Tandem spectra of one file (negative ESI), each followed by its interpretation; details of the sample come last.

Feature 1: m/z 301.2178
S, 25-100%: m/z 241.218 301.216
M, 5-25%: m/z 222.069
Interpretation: The ion is C20H29O2-. A better scan would help confirm this. RT = 8.5 min

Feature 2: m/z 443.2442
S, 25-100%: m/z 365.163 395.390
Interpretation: The ion is C26H35O6-. A better scan would help confirm this. Much of the strong signal is not assigned to this ion. RT = 8.6 min

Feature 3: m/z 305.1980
S, 25-100%: m/z 219.088 [C9H15O6- (C6H14 lost)] 289.165 [C14H25O6- (CH4 lost)] 305.198 [C15H29O6- precursor]
M, 5-25%: m/z 290.168
Interpretation: Best ion formula, uncertain: C15H29O6-. A better scan would help confirm this. Confidence 0.79. RT = 8.6 min

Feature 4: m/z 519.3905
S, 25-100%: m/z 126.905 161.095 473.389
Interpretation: Best ion formula, uncertain: C28H55O8-. A better scan would help confirm this. Much of the strong signal is not assigned to this ion. RT = 8.7 min

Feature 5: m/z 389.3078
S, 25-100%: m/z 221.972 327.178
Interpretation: Best ion formula, uncertain: C25H41O3-. A better scan would help confirm this. Much of the strong signal is not assigned to this ion. RT = 8.7 min

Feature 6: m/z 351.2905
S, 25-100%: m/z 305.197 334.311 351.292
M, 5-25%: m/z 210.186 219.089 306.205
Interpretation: Best ion formula, uncertain: C22H39O3-. A better scan would help confirm this. Much of the strong signal is not assigned to this ion. RT = 8.7 min

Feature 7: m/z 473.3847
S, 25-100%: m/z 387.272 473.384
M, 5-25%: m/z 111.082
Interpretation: Best ion formula, uncertain: C27H53O6-. This ion alone may not settle the call. RT = 8.7 min

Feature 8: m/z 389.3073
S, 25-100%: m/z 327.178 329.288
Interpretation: The ion is C25H41O3-. A better scan would help confirm this. RT = 8.7 min

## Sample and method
Species: Asparagopsis taxiformis
Acquired on: Bruker timsTOF
Sampling year: 2021
Material: gametophyte thalli
Time: Winter
This injection: site: Shikmona; month: 12
Study: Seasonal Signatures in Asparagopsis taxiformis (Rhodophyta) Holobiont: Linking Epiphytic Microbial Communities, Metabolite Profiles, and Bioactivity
